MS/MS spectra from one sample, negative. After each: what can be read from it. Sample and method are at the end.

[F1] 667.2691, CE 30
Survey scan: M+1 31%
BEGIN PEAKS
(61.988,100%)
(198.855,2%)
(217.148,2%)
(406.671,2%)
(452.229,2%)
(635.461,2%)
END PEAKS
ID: No confident match or formula. It comes off at 15.4 min.

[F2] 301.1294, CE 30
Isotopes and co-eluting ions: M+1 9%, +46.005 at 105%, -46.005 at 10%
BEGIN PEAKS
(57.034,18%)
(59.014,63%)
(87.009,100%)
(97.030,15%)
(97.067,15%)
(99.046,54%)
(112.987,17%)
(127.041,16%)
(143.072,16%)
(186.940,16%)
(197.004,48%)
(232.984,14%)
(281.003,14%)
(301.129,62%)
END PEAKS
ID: Tentative composition C14H21O7-. This spectrum alone may not be enough to confirm it. Estimated probability 0.84. It comes off at 14.7 min.
Fragment ions: m/z 301.129 precursor | m/z 143.072 C7H11O3- | m/z 127.041 C6H7O3- | m/z 99.046 C5H7O2- | m/z 97.067 C6H9O- | m/z 97.030 C5H5O2- | m/z 87.009 C3H3O3- | m/z 59.014 C2H3O2- | m/z 57.034 C3H5O-

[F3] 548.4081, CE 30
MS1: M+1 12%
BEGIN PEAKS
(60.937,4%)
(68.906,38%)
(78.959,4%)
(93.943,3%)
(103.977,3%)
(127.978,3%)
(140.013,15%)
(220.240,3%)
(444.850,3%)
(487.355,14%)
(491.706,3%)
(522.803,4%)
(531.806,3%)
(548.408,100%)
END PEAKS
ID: Tentative composition C29H59NO6P-. It comes off at 15.5 min.

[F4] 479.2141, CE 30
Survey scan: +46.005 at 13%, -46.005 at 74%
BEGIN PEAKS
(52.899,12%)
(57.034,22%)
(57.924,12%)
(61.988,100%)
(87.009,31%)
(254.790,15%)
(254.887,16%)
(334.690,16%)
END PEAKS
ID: Small ions: 87.009 C3H3O3-, 57.034 C3H5O-. It comes off at 15.0 min.

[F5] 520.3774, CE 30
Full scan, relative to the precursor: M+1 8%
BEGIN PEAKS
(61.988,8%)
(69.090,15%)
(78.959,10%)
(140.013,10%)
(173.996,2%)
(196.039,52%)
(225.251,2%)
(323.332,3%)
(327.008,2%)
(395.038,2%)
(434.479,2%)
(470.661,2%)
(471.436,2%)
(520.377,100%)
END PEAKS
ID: Tentative formulas, best first: C27H55NO6P-, score 0.72. Under C27H55NO6P-: fragments: 323.332 C22H43O-, 196.039 C5H11NO5P-, 140.013 C2H7NO4P-, 78.959 O3P-. It comes off at 15.4 min.

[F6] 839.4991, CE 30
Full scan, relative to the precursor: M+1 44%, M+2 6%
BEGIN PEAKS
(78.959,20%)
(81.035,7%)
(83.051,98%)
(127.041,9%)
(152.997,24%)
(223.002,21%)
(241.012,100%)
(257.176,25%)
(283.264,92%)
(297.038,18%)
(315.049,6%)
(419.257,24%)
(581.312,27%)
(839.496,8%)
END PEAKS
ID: Small ions: 83.051 C5H7O-, 81.035 C5H5O-. It comes off at 15.1 min.

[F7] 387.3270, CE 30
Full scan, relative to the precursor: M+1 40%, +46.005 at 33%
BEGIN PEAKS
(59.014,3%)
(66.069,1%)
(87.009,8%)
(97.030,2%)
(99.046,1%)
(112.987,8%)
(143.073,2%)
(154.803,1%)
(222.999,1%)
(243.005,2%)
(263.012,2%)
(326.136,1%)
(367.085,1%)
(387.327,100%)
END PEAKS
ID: Small ions: 97.030 C5H5O2-, 87.009 C3H3O3-, 59.014 C2H3O2-. It comes off at 14.7 min.

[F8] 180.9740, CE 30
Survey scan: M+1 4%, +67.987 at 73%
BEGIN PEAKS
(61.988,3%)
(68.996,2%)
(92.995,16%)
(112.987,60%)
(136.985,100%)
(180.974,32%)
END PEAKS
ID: Reads as inorganic or metal-containing ion. Estimated probability 0.80. It comes off at 15.3 min.

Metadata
Source: Homo sapiens
Instrument: Thermo Q Exactive Orbitrap
Preparation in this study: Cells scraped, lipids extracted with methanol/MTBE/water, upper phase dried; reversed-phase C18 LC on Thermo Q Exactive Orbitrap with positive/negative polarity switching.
Study design: Untargeted lipidomics of MiaPaCa-2 pancreatic cancer cells compared between control and cystine limitation stress adapted (CLSA) cells. The study asks how chronic cystine limitation reprograms lipid metabolism.
This injection: strain: MiaPaCa-2; extract: methanol/MTBE/water lipid extraction (upper MTBE phase); material: pancreatic cancer cells; chromatography: Reversed phase; Cadenza CD-C18 HPLC column (3.0 μm) 2.0 mm i.d. x 150 mm length (Imtakt, CD025)
Dataset: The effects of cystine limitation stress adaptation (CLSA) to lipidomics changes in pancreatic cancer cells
